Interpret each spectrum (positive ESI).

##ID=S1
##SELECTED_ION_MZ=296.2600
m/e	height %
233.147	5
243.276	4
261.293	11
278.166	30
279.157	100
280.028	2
Best ion formula, uncertain: C18H34NO2+. A better scan would help confirm this. Some main peaks are unassigned, so the spectrum may be mixed. Eluted at 3.5 min.

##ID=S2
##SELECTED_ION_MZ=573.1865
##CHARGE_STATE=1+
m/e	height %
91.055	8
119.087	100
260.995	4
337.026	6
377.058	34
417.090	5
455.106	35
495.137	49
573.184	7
Low-mass fragments fit 119.087 C9H11+, 91.055 C7H7+. No confident formula. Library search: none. Eluted at 3.6 min.

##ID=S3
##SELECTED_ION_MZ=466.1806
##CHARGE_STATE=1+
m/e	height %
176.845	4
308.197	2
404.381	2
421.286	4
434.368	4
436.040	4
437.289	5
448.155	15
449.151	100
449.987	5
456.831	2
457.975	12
No confident formula. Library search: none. Eluted at 4.6 min.

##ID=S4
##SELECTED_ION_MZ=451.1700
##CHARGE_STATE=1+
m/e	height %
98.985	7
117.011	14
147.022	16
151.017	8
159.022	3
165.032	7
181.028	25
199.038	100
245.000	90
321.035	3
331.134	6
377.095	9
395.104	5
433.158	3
Best ion formula, uncertain: C19H33O8P2+. (p = 0.51). Eluted at 4.7 min.

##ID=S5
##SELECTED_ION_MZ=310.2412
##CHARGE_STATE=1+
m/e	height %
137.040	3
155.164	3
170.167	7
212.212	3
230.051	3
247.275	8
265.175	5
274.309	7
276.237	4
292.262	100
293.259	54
Best ion formula, uncertain: C18H32NO3+. A better scan would help confirm this. Some main peaks are unassigned, so the spectrum may be mixed. Eluted at 4.9 min.

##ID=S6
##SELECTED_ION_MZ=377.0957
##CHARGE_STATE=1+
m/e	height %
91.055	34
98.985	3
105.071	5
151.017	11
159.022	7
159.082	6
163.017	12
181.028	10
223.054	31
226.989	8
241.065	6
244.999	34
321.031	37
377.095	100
Precursor loses C4H8 to 321.031. Low-mass fragments fit 105.071 C8H9+, 91.055 C7H7+. Often a marker: 91.055 (benzyl or tropylium); isomers are possible. No confident formula. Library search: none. Eluted at 5.0 min.

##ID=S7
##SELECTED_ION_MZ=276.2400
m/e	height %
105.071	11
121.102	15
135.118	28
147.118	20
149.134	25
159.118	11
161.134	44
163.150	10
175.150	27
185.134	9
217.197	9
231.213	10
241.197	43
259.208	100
No confident formula. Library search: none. Eluted at 5.1 min.

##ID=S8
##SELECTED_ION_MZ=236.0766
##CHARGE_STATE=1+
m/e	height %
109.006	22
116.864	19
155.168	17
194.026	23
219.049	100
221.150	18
Precursor loses NH3 to 219.049. Formula candidates: C12H14NO2S+ (31% of fragment height). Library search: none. Eluted at 5.9 min.

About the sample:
Source: Mus musculus
Mass spectrometer: LTQ Orbitrap Velos
Preparation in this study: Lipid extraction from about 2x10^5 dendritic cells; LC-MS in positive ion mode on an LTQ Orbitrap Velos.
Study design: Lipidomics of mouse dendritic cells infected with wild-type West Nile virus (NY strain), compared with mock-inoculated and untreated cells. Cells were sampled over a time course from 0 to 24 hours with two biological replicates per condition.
Method: lipidomics, positive mode, LTQ Orbitrap Velos
Treatment: mock inoculum
Material: dendritic cells
Time: 24 h
Title: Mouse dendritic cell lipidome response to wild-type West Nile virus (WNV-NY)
